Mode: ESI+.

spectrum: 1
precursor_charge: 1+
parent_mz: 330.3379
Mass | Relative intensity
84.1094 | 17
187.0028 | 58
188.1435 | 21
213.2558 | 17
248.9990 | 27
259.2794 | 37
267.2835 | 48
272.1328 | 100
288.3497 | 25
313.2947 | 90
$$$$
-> C20H44NO2+; most likely C20H40O2 as [M+NH4]+. No structure assigned. Much of the strong signal is not assigned to this ion. tR 1782 s.

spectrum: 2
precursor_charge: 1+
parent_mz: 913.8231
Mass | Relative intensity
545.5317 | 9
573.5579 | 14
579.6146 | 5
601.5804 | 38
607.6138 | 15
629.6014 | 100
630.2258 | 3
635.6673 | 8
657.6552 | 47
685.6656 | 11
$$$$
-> Ion formula C57H110NaO6+; adduct and structure open. This scan alone may not settle the call. tR 1780 s.

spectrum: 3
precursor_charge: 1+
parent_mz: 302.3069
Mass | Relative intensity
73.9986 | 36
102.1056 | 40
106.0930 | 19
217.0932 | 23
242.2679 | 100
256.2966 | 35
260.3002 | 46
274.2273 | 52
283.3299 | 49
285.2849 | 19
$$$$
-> Ion formula probably C18H40NO2+. Much of the strong signal is not assigned to this ion. tR 1764 s.

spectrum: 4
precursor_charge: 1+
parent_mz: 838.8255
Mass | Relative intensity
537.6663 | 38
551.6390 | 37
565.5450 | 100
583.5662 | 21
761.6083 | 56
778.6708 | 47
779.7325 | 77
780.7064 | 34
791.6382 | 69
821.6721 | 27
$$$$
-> Ion formula probably C53H108NO5+. tR 1772 s.

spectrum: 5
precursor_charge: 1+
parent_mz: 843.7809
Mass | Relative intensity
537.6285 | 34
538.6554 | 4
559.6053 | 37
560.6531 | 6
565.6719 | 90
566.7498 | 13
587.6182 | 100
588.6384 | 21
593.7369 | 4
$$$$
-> Ion formula probably C53H104NaO5+. Another ion of the same compound would help confirm this. tR 1771 s.

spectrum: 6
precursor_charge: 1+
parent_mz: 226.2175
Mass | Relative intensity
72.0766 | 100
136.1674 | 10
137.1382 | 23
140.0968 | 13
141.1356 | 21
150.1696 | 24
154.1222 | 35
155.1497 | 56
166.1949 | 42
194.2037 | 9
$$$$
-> Ion formula probably C14H28NO+. This scan alone may not settle the call. Much of the strong signal is not assigned to this ion. tR 1762 s.

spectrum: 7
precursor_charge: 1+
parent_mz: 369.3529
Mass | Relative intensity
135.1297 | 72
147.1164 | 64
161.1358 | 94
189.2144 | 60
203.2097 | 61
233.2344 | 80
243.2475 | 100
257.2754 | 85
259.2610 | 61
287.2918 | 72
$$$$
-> Ion formula C27H45+; adduct and structure open. This scan alone may not settle the call. Much of the strong signal is not assigned to this ion. tR 1781 s.

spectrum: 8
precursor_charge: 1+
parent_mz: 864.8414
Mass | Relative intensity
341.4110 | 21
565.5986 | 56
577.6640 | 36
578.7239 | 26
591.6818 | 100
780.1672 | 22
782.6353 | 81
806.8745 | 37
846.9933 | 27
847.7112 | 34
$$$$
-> Ion formula probably C55H110NO5+. tR 1768 s.

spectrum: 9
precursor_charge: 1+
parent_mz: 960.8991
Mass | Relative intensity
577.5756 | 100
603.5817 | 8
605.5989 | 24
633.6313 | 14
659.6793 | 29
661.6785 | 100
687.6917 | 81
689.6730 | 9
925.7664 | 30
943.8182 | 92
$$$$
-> Ion formula probably C61H118NO6+. tR 1770 s.

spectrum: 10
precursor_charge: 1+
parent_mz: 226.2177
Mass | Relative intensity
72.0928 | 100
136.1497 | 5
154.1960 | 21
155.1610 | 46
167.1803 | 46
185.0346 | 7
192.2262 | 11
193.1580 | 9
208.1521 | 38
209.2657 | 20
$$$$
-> Ion formula probably C14H28NO+. This scan alone may not settle the call. tR 1784 s.
Peak assignments: m/z 167.1803 C12H23+ loss of C2H5NO

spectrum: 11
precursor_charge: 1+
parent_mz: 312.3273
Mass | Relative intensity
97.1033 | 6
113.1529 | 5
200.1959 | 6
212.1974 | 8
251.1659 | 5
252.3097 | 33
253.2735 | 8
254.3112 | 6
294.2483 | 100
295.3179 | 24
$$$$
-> Ion formula C20H42NO+; adduct and structure open. This scan alone may not settle the call. Much of the strong signal is not assigned to this ion. tR 1762 s.

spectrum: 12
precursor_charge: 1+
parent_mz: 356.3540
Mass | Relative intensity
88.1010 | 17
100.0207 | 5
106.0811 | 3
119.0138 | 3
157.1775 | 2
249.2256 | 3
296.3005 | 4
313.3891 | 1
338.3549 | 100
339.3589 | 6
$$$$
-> Ion formula probably C22H46NO2+. Much of the strong signal is not assigned to this ion. tR 1763 s.

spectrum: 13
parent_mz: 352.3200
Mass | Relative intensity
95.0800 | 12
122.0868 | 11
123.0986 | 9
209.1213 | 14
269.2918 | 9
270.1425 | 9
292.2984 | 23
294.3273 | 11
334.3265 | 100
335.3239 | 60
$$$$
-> Ion formula C20H43NNaO2+; adduct and structure open. Another ion of the same compound would help confirm this. Much of the strong signal is not assigned to this ion. tR 1783 s.

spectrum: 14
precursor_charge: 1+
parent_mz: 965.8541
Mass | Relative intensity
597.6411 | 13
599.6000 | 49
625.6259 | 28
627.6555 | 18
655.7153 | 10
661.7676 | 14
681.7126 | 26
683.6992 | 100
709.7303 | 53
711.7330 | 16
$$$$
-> Ion formula probably C61H114NaO6+. This scan alone may not settle the call. tR 1773 s.

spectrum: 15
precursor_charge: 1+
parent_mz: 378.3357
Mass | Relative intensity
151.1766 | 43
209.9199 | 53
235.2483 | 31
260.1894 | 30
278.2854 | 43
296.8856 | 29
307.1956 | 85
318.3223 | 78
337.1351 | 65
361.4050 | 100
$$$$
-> Ion formula probably C22H45NNaO2+. Another ion of the same compound would help confirm this. Much of the strong signal is not assigned to this ion. tR 1767 s.

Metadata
Sample origin: Homo sapiens
Acquired on: LTQ Orbitrap Velos
Sample metadata: treatment: viral protein NSP13 plasmid; material: cells; strain: HEK293T; time: 48 h
Study: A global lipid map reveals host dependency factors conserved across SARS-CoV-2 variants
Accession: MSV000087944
